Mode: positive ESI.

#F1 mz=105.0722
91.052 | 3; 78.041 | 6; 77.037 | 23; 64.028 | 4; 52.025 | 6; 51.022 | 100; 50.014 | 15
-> Tentative formulas, best first: C5H13S+ (49% of fragment height). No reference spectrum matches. RT 49 s.

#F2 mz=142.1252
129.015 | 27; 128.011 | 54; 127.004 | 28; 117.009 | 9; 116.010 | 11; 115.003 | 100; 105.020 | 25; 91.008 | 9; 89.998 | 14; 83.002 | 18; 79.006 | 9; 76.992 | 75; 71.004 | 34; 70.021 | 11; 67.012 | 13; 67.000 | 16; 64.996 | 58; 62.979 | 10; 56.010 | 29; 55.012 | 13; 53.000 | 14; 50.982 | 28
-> No confident formula. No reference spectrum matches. RT 52 s.

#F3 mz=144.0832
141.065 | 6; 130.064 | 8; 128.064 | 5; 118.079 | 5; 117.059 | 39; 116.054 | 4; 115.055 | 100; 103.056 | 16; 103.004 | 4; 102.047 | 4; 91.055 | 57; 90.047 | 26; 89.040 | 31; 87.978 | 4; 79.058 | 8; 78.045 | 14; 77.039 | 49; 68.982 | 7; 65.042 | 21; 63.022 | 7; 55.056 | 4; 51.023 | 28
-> Ion formula probably C7H14NS+. Much of the strong signal is not assigned to this ion. RT 48 s.

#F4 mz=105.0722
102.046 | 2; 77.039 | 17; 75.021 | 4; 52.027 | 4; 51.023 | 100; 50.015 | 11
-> Tentative formulas, best first: C5H13S+ (48% of fragment height). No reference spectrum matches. RT 41 s.

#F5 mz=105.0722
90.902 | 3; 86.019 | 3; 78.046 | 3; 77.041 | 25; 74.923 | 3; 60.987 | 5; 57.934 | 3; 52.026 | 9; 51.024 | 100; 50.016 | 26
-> Precursor loses C2H4 to 77.041. Small ions: 51.024 C4H3+. Tentative formulas, best first: C5H13S+ (55% of fragment height). If right, neutral C5H12S, [M+H]+. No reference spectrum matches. RT 49 s.

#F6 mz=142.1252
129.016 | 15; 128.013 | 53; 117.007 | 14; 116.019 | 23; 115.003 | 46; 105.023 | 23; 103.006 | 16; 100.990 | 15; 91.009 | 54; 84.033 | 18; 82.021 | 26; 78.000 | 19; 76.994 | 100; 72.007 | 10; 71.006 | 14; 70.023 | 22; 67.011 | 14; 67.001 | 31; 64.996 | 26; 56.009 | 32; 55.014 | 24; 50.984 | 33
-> No confident formula. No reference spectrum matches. RT 52 s.

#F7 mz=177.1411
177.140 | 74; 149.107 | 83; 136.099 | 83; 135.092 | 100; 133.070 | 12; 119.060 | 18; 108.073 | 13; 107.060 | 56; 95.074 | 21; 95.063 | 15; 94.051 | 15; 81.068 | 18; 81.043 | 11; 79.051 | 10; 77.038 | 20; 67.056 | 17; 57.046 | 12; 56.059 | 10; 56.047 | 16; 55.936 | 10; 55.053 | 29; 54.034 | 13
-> Small ions: 57.046 C2H5N2+. No confident formula. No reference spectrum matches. RT 40 s.

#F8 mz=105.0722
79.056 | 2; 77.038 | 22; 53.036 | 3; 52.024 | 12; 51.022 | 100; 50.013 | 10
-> Tentative formulas, best first: C5H13S+ (36% of fragment height). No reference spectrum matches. RT 41 s.

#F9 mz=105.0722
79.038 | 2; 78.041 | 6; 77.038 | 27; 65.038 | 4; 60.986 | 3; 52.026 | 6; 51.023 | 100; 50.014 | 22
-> Tentative formulas, best first: C5H13S+ (45% of fragment height). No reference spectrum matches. RT 41 s.

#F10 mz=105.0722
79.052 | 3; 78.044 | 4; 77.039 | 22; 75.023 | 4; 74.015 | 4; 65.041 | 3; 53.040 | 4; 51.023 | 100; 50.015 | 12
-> Tentative formulas, best first: C5H13S+ (49% of fragment height). If right, neutral C5H12S, [M+H]+. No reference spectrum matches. RT 42 s.

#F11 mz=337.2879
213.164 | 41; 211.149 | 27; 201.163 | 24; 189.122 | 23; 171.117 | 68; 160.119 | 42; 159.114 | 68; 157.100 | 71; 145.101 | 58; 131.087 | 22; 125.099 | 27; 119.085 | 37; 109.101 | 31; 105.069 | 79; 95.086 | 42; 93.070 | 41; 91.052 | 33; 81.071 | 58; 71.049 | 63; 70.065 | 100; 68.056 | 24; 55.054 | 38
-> Small ions: 171.117 C13H15+, 95.086 C7H11+, 93.070 C7H9+, 70.065 C4H8N+, 55.054 C4H7+. No confident formula. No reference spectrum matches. RT 42 s.

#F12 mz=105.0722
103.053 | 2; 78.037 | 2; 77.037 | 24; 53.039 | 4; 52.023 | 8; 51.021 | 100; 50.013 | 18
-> Tentative formulas, best first: C5H13S+ (40% of fragment height). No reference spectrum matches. RT 46 s.

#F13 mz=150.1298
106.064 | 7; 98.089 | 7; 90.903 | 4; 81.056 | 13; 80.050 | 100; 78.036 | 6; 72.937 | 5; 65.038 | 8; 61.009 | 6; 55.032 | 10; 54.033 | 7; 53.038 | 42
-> No confident formula. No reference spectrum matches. RT 43 s.

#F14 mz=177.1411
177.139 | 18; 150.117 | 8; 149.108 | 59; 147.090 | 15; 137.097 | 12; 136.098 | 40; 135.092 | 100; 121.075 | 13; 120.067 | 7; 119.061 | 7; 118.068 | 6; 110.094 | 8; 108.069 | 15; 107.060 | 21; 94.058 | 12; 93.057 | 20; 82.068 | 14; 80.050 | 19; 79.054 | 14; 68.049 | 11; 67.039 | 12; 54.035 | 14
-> Small ions: 54.035 C3H4N+. No confident formula. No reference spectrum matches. RT 43 s.

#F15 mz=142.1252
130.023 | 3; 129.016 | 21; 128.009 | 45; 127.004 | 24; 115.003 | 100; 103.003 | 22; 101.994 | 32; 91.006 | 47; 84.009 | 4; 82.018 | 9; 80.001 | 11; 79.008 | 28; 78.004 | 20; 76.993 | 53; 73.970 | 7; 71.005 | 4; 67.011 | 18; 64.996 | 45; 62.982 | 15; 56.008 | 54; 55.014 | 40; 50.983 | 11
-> No confident formula. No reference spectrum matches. RT 50 s.

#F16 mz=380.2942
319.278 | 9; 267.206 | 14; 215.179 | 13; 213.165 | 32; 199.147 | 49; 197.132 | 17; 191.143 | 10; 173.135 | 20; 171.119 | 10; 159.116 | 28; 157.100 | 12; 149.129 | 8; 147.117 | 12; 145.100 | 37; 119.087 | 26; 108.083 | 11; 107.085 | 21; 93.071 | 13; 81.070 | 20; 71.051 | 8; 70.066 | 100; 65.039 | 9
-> Small ions: 147.117 C11H15+, 93.071 C7H9+, 81.070 C6H9+, 70.066 C4H8N+, 65.039 C5H5+. Tentative formulas, best first: C26H38NO+ (81% of fragment height). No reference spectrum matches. RT 46 s.

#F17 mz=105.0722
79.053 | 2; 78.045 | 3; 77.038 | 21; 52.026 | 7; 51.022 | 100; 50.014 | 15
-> Tentative formulas, best first: C5H13S+ (54% of fragment height). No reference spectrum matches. RT 38 s.

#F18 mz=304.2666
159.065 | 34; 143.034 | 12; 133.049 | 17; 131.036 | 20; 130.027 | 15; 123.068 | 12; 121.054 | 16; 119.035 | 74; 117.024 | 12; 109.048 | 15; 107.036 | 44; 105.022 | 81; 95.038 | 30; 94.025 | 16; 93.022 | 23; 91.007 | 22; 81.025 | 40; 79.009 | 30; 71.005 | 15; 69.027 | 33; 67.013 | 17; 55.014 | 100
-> No confident formula. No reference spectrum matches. RT 50 s.

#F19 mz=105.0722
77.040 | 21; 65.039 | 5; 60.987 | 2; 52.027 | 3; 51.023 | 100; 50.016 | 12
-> Small ions: 51.023 C4H3+. Tentative formulas, best first: C5H13S+ (54% of fragment height). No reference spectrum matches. RT 48 s.

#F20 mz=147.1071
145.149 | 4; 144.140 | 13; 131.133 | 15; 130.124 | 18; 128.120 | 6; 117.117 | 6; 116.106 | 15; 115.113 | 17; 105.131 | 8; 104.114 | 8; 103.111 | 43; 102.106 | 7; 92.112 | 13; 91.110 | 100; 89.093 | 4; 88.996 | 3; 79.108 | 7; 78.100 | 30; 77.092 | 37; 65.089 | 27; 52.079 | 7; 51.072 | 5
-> No confident formula. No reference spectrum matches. RT 49 s.

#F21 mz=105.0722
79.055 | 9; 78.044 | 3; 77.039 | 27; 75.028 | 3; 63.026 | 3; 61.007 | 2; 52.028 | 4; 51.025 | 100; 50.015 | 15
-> Small ions: 79.055 C6H7+, 77.039 C6H5+. No confident formula. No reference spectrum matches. RT 43 s.

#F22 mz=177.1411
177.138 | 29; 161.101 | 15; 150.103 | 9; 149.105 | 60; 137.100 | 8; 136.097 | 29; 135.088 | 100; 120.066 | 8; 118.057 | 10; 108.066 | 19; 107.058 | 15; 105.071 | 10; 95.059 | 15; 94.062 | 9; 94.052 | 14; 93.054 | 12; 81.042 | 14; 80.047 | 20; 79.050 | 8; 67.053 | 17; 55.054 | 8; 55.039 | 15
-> No confident formula. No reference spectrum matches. RT 43 s.

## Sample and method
Species named by the depositors: Marine sponges, algae and tunicates
Preparation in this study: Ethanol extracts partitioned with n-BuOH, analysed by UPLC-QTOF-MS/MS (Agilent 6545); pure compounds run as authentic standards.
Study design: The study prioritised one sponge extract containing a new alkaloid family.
This injection: extract: n-BuOH partition of EtOH extract; material: marine sponge n-BuOH extract; method: UPLC-QTOF MS/MS, Agilent 6545
Data set: Marine Specimens Lab
MassIVE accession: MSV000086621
